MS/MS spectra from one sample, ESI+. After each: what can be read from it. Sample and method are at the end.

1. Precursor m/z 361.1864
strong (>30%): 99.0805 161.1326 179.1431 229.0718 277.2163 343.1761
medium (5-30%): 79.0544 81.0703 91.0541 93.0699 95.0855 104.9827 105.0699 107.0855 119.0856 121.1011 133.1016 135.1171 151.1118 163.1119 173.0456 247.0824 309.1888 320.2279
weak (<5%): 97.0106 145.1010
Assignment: Precursor loses H2O to 343.1761. Small ions: 163.1119 C11H15O+, 161.1326 C12H17+, 151.1118 C10H15O+, 135.1171 C10H15+, 133.1016 C10H13+, 121.1011 C9H13+, 119.0856 C9H11+, 107.0855 C8H11+, 105.0699 C8H9+, 99.0805 C6H11O+, 95.0855 C7H11+, 93.0699 C7H9+, 91.0541 C7H7+, 81.0703 C6H9+, 79.0544 C6H7+. Candidate ion formulas, none certain: C18H25N4O4+ (score 0.48, explains 82%). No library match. It comes off at 332 s.

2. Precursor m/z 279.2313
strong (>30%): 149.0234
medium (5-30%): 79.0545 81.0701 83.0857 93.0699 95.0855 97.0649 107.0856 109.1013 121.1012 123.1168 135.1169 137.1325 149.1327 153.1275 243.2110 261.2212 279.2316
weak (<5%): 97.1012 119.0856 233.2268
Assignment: Ion formula C18H31O2+; adduct and structure open. Class: Fatty Acyls. It comes off at 334 s.
Peaks:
  m/z 79.0545 C6H7+
  m/z 81.0701 C6H9+
  m/z 83.0857 C6H11+
  m/z 93.0699 C7H9+
  m/z 95.0855 C7H11+
  m/z 97.0649 C6H9O+
  m/z 97.1012 C7H13+
  m/z 107.0856 C8H11+
  m/z 109.1013 C8H13+
  m/z 119.0856 C9H11+
  m/z 121.1012 C9H13+
  m/z 123.1168 C9H15+
  m/z 135.1169 C10H15+
  m/z 137.1325 C10H17+
  m/z 149.1327 C11H17+
  m/z 153.1275 C10H17O+
  m/z 233.2268 C17H29+ loss of CH2O2
  m/z 243.2110 C18H27+ loss of 2 H2O
  m/z 261.2212 C18H29O+ loss of H2O
  m/z 279.2316 C18H31O2+ (precursor)

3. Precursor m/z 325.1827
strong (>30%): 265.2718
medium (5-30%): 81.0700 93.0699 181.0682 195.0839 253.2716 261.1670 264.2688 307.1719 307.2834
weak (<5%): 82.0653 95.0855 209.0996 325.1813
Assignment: Ion formula C18H29O3S+; adduct and structure open. A better scan would help confirm this. Much of the strong signal is not assigned to this ion. It comes off at 331 s.

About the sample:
Organism: Homo sapiens
Acquired on: Q Exactive
Study design: Extracts of about 1000 human tooth powders were profiled by LC-MS/MS. Most teeth were sorted by colour scale, and some were stained with coffee, tea, wine or tobacco extract and compared with stain controls.
Sample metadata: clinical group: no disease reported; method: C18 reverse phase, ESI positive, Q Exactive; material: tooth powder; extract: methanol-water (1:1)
Data set: phase2 1000 teeth
Tags: Teeth, Stains
